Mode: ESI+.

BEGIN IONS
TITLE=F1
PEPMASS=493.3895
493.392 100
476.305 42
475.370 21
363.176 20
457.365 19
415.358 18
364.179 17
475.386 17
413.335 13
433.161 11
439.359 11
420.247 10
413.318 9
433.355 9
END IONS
Tentative composition C30H53O5+. RT 78 s.

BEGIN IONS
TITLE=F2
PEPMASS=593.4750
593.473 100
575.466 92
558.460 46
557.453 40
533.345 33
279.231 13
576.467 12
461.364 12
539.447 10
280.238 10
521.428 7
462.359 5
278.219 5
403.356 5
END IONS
Mass differences fit H2O to 575.466, 2 H2O to 557.453. RT 110 s.

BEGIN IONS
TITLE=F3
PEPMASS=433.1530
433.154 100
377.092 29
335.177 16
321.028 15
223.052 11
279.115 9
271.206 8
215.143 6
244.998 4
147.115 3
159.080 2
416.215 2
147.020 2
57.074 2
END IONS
Ranked ion formulas (unconfirmed): C24H27NaO4P+, score 0.09. Mass differences fit C4H8 to 377.092, H3PO4 to 335.177. RT 121 s.

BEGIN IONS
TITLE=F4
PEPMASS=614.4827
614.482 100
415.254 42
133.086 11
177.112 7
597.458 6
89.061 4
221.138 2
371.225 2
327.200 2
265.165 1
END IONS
Ion C31H68NO10+, likely [M+NH4]+ of C31H64O10; structure open. RT 113 s.
Possible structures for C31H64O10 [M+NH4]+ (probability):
- CCCCCCCCCCCCCOCCOCCOCCOCCOCCOCCOCCOCCOCCO: 5%
- CCCCCCCC(CCCCC)OCCOCCOCCOCCOCCOCCOCCOCCOCCO: 5%
- CCCCCCCCCCCC(C)OCCOCCOCCOCCOCCOCCOCCOCCOCCO (in silico): 3%
- other: 87%

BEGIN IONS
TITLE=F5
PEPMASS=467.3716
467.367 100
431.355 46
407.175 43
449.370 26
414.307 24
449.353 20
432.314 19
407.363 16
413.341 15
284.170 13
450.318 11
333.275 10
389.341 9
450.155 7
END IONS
Mass differences fit 3 H2O to 413.341. RT 78 s.

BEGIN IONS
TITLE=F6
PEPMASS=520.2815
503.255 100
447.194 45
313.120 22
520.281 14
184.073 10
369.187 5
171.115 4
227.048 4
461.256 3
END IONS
Ranked ion formulas (unconfirmed): C30H38N3O5+, score 0.26; C25H43N3NaO5S+, score 0.10. Mass differences fit NH3 to 503.255. RT 122 s.

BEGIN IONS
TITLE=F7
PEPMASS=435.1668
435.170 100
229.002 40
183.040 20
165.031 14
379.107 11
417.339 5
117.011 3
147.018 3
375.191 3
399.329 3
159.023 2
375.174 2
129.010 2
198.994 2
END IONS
Tentative composition C28H23N2O3+. Possibly formed in the source. RT 102 s.

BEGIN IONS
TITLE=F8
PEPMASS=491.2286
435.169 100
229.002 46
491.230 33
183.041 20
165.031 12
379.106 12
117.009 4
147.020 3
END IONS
Tentative composition C23H41O7P2+. Likely class: Benzene and substituted derivatives. RT 104 s.

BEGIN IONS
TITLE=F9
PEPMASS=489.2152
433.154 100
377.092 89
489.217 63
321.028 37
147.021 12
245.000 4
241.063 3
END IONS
Tentative composition C23H39O7P2+. This ion alone may not settle the call. RT 122 s.

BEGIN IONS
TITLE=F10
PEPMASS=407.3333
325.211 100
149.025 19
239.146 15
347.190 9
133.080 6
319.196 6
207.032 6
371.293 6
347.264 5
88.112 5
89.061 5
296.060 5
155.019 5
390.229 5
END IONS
Fragments with one fitting formula: 89.061 C4H9O2+, 88.112 C5H14N+. RT 107 s.

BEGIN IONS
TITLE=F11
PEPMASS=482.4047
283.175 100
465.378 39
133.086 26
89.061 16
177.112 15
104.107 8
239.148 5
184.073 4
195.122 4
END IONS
Mass differences fit NH3 to 465.378. Fragments with one fitting formula: 104.107 C5H14NO+, 89.061 C4H9O2+. Often a marker: 89.061 (polyethylene glycol unit); isomers are possible. RT 124 s.

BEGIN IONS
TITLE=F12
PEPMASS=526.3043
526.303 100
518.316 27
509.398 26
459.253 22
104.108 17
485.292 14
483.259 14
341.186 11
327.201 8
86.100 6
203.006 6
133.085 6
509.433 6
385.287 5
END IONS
Mass differences fit C2H8NO4P to 385.287. RT 99 s.

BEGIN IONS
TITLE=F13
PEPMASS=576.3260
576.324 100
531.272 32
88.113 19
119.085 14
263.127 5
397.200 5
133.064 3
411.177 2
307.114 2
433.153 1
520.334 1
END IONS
Ranked ion formulas (unconfirmed): C26H52NNaO9P+, score 0.56; C30H46N3O8+, score 0.18; C28H51NO9P+, score 0.11. The first would be C26H52NO9P as [M+Na]+. Fragments with one fitting formula: 119.085 C9H11+, 88.113 C5H14N+. RT 124 s.

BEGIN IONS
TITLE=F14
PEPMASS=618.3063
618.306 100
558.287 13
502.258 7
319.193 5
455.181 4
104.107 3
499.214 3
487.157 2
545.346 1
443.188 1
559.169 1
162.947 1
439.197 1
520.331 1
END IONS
Mass differences fit C2H4O2 to 558.287. Fragments with one fitting formula: 104.107 C5H14NO+. Often a marker: 104.107 (choline); isomers are possible. RT 79 s.

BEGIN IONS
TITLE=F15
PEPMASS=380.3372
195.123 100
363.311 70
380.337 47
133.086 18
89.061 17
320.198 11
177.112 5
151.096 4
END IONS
Likely 3,6,9,12-Tetraoxatetracosan-1-ol, CCCCCCCCCCCCOCCOCCOCCOCCO or a close isomer (C20H42O5, [M+NH4]+). Likely class: Organooxygen compounds. RT 106 s.
Possible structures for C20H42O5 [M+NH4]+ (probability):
- 3,6,9,12-Tetraoxatetracosan-1-ol, CCCCCCCCCCCCOCCOCCOCCOCCO: 79%
- 2-[2-[2-[2-(3-methylundecoxy)ethoxy]ethoxy]ethoxy]ethanol, CCCCCCCCC(C)CCOCCOCCOCCOCCO: 4%
- other: 17%

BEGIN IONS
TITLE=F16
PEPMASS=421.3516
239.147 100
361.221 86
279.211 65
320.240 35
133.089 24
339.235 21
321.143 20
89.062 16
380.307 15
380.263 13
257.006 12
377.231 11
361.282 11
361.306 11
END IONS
Ion formula C23H49O6+; adduct and structure open. A better scan would help confirm this. RT 126 s.

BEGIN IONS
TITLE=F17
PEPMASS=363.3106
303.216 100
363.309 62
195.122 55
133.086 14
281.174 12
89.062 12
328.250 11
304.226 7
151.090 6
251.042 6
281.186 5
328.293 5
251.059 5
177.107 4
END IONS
Ion C20H43O5+, likely [M+H]+ of C20H42O5; structure open. RT 106 s.

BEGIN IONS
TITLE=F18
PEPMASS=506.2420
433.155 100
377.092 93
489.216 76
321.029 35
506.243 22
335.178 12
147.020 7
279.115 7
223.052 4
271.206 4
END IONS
Ion C23H42NO7P2+, likely [M+NH4]+ of C23H38O7P2; structure open. RT 122 s.
Possible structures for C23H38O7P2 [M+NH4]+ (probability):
- CC(C)(C)c1cc(C(C)(C)C)c(OP2OCC3(CO2)COP(=O)(O)OC3)c(C(C)(C)C)c1 (in silico): 18%
- other: 82%

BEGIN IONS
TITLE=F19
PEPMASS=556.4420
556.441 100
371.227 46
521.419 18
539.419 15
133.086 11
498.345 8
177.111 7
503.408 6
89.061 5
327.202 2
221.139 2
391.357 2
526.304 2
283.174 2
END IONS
Tentatively Octaethylene glycol monododecyl ether, CCCCCCCCCCCCOCCOCCOCCOCCOCCOCCOCCOCCO or a related isomer (C28H58O9, [M+NH4]+). Likely class: Organooxygen compounds. RT 94 s.
Possible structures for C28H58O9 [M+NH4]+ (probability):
- Octaethylene glycol monododecyl ether, CCCCCCCCCCCCOCCOCCOCCOCCOCCOCCOCCOCCO: 60%
- CCCCCCCCCCC(C)OCCOCCOCCOCCOCCOCCOCCOCCO (in silico): 3%
- other: 37%

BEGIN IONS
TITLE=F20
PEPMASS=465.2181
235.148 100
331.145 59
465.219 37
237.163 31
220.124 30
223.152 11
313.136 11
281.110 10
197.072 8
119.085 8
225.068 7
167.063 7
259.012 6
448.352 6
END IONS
Fragments with one fitting formula: 119.085 C9H11+. RT 111 s.

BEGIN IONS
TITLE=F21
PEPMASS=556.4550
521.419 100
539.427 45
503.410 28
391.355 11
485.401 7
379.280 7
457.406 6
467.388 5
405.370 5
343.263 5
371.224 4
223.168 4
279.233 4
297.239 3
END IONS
Mass differences fit NH3 to 539.427, H2O + NH3 to 521.419. RT 79 s.

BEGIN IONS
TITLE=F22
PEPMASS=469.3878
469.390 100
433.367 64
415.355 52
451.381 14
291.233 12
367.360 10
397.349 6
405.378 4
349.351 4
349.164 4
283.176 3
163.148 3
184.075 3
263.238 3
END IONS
Ranked ion formulas (unconfirmed): C28H53O5+, score 0.92. The first would be C28H52O5 as [M+H]+. Mass differences fit 2 H2O to 433.367. RT 80 s.

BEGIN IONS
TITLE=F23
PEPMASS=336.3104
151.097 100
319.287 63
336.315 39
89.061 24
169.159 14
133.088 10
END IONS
Tentatively Triethylene Glycol Monododecyl Ether, CCCCCCCCCCCCOCCOCCOCCO or a related isomer (C18H38O4, [M+NH4]+). Likely class: Organooxygen compounds. A better scan would help confirm this. RT 113 s.
Possible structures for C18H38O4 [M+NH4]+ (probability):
- Triethylene Glycol Monododecyl Ether, CCCCCCCCCCCCOCCOCCOCCO: 67%
- 2-[2-[2-(10-methylundecoxy)ethoxy]ethoxy]ethanol, CC(C)CCCCCCCCCOCCOCCOCCO: 5%
- 2-[2-[2-(3-methylundecoxy)ethoxy]ethoxy]ethanol, CCCCCCCCC(C)CCOCCOCCOCCO: 4%
- 2-[2-[2-(9-methylundecoxy)ethoxy]ethoxy]ethanol, CCC(C)CCCCCCCCOCCOCCOCCO: 4%
- 2-[2-[2-(5-methylundecoxy)ethoxy]ethoxy]ethanol, CCCCCCC(C)CCCCOCCOCCOCCO: 3%
- other: 17%

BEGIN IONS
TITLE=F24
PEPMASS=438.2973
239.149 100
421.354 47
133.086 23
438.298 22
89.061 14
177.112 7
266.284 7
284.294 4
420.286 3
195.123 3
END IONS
Tentative composition C21H45NO6P+. RT 121 s.

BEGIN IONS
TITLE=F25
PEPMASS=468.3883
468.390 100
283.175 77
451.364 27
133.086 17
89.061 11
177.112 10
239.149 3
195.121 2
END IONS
Tentatively Hexaethylene glycol monododecyl ether, CCCCCCCCCCCCOCCOCCOCCOCCOCCOCCO or a related isomer (C24H50O7, [M+NH4]+). Likely class: Organooxygen compounds. RT 98 s.
Possible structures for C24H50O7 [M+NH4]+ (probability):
- Hexaethylene glycol monododecyl ether, CCCCCCCCCCCCOCCOCCOCCOCCOCCOCCO: 27%
- CCCCCCCCCCC(C)OCCOCCOCCOCCOCCOCCO (in silico): 4%
- CCCCCCCC(CCCC)OCCOCCOCCOCCOCCOCCO: 3%
- other: 66%

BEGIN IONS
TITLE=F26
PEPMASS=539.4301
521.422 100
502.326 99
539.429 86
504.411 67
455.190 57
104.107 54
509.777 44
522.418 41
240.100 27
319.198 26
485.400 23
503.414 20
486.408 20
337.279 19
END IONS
Tentative composition C32H59O6+. A better scan would help confirm this. RT 78 s.

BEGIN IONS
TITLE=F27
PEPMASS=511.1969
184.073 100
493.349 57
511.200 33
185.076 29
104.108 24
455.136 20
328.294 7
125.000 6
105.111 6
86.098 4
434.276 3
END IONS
Mass differences fit C4H8 to 455.136. Fragments with one fitting formula: 104.108 C5H14NO+. Often a marker: 104.108 (choline); isomers are possible. RT 124 s.

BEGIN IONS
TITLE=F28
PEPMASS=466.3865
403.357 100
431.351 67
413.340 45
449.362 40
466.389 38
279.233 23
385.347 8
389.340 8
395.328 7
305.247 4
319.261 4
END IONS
A weak lead: FA 28:4;O2, C28H48O4, [M+NH4]+. RT 116 s.

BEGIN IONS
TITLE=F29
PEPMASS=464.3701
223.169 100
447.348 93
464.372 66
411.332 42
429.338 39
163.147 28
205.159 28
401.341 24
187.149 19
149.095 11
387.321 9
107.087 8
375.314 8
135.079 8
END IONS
Tentative composition C28H50NO4+. RT 96 s.

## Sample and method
Run type: pooled QC
Method: positive mode
Data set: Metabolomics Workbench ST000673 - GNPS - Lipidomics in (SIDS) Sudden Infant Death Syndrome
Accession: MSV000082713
